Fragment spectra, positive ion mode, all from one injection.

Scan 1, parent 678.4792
89.061=16 C4H9O2+; 133.086=17; 165.090=6 C10H13O2+; 177.113=13 C8H17O4+; 247.204=14 C17H27O+; 291.233=9 C19H31O2+
661.455=16 C35H65O11+ (NH3 lost); 675.463=6; 676.471=7; 678.480=100 C35H68NO11+ precursor
Annotation: Likely formula C35H64O11 ([M+NH4]+, ion C35H68NO11+). Confidence 0.75. Observed at 6.4 min.
Possible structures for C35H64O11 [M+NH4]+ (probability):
0.26 CCCCCCCCCc1ccc(OCCOCCOCCOCCOCCOCCOCCOCCOCCOCCO)cc1
0.19 CCCCCCC(C)(C)c1ccc(OCCOCCOCCOCCOCCOCCOCCOCCOCCOCCO)cc1
0.55 other

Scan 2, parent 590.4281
85.102=11; 89.059=29; 121.066=16; 133.086=39; 165.092=13; 177.113=20
247.207=26; 291.230=11 C19H31O2+; 573.397=32 C31H57O9+ (NH3 lost); 590.425=100 C31H60NO9+ precursor
Annotation: Ion formula probably C31H60NO9+. Confidence 0.79. Observed at 6.4 min.

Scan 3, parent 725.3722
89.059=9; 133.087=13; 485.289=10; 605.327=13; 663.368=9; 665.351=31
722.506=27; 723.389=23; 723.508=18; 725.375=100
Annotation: Ion formula probably C35H58NaO14+. A better scan would help confirm this. Observed at 6.4 min.

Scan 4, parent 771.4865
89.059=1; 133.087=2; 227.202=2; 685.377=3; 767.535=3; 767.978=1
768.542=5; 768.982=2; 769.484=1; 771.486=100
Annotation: Ion formula probably C39H72NaO13+. A better scan would help confirm this. Observed at 6.3 min.

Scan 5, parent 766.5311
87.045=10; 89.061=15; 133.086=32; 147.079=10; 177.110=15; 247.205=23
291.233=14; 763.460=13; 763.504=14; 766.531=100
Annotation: Ion formula probably C39H76NO13+. A better scan would help confirm this. Observed at 6.3 min.

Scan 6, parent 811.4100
451.281=11 C27H40NaO4+; 511.304=14 C29H44NaO6+; 571.322=12 C31H48NaO8+; 631.346=9 C33H52NaO10+; 751.387=25; 752.393=11
807.469=8; 807.550=9; 809.429=32; 811.408=100 C39H64NaO16+ precursor
Annotation: Ion formula probably C39H64NaO16+. A better scan would help confirm this. Confidence 0.80. Observed at 6.4 min.

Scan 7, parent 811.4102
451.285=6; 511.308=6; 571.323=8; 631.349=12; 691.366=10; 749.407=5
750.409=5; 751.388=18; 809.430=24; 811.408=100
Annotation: Ion formula probably C39H64NaO16+. A better scan would help confirm this. Observed at 6.5 min.

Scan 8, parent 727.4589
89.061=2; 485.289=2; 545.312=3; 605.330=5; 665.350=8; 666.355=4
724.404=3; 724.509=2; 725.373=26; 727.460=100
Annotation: The ion is C37H68NaO12+. Another ion of the same compound would help confirm this. Observed at 6.4 min.

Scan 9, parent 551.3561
133.086=3; 227.201=4 C14H27O2+; 231.210=2 C17H27+; 373.237=2; 433.257=3 C23H38NaO6+; 465.244=3 C23H38NaO8+ (C6H14 lost)
471.297=2 C25H43O8+ (C4H9Na lost); 493.280=5; 494.284=2; 551.355=100 C29H52NaO8+ precursor
Annotation: Likely formula C29H52O8 ([M+Na]+, ion C29H52NaO8+). Another ion of the same compound would help confirm this. Confidence 0.88. Observed at 6.4 min.

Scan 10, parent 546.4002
89.060=26; 121.066=25 C8H9O+; 133.084=31; 165.091=17 C10H13O2+; 247.207=38; 291.233=23 C19H31O2+
403.229=21; 529.373=79 C29H53O8+ (NH3 lost); 530.377=24; 546.399=100
Annotation: Tentatively CCCCCCCCCc1ccc(OCCOCCOCCOCCOCCOCCOCCO)cc1 or a related isomer (C29H52O8, [M+NH4]+). Confidence 0.52. Observed at 6.4 min.
Possible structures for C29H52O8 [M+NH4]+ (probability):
0.21 CCCCCCC(C)(C)c1ccc(OCCOCCOCCOCCOCCOCCOCCO)cc1
0.12 CCCCCCCCCc1ccc(OCCOCCOCCOCCOCCOCCOCCO)cc1
0.67 other

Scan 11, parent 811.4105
511.305=12 C29H44NaO6+; 571.321=19 C31H48NaO8+; 631.347=10 C33H52NaO10+; 691.367=13; 751.386=28 C37H60NaO14+ (C2H4O2 lost); 752.389=12
807.549=9; 808.482=8; 809.432=36; 811.409=100 C39H64NaO16+ precursor
Annotation: Ion formula probably C39H64NaO16+. A better scan would help confirm this. Confidence 0.79. Observed at 6.4 min.

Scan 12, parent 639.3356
257.227=5 C19H29+; 459.270=8 C25H40NaO6+; 519.295=11 C29H43O8+; 520.296=4; 579.311=15 C29H48NaO10+ (C2H4O2 lost); 580.317=6
581.315=4; 636.377=4; 637.358=16; 639.337=100 C31H52NaO12+ precursor
Annotation: Ion formula probably C31H52NaO12+. A better scan would help confirm this. Confidence 0.79. Observed at 6.5 min.

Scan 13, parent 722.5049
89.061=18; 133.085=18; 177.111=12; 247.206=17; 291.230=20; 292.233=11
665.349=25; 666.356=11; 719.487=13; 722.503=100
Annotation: Ion formula probably C37H72NO12+. Observed at 6.3 min.

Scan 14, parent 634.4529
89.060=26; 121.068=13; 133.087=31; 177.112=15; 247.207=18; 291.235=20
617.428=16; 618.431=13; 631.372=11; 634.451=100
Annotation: The ion is C33H64NO10+. A better scan would help confirm this. Observed at 6.4 min.

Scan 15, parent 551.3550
89.060=1; 133.084=2; 147.118=1; 227.200=2 C14H27O2+; 231.210=2 C17H27+; 373.235=2 C21H34NaO4+
433.257=2 C23H38NaO6+; 471.298=1; 493.275=3 C25H42NaO8+ (C4H10 lost); 551.356=100
Annotation: Ion formula probably C29H52NaO8+. Another ion of the same compound would help confirm this. Confidence 0.86. Observed at 6.4 min.

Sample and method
Source: Homo sapiens
MS platform: maXis
Preparation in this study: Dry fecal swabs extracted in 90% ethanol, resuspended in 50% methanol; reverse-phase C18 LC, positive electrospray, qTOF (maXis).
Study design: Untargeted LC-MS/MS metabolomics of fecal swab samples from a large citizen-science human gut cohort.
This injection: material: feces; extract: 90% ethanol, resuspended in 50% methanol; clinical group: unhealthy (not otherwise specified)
Data set: AmericanGut3K dataset
MassIVE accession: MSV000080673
